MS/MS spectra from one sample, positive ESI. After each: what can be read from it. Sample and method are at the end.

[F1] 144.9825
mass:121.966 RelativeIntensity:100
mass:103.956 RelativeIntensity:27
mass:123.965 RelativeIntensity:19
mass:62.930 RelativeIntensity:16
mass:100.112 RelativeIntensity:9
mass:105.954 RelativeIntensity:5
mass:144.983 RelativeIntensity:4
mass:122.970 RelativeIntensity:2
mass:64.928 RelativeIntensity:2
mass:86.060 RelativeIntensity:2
Reads as inorganic or metal-containing ion. Eluted at 428 s.

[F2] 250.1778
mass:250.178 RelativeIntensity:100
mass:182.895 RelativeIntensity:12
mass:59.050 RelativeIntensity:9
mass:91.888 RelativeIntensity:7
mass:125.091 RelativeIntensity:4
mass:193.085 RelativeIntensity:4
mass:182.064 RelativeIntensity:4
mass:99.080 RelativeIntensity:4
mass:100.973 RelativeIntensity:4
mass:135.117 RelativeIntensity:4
Ion formula C13H25NNaO2+; adduct and structure open. This ion alone may not settle the call. Eluted at 431 s.

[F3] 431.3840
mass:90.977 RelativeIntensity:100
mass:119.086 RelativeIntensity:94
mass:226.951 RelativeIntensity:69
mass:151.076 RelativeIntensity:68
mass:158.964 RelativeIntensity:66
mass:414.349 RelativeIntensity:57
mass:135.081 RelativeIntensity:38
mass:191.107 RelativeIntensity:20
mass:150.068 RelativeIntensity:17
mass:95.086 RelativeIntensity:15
Low-mass fragments fit 151.076 C9H11O2+, 135.081 C9H11O+, 119.086 C9H11+, 95.086 C7H11+. No confident formula. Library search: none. Eluted at 431 s.

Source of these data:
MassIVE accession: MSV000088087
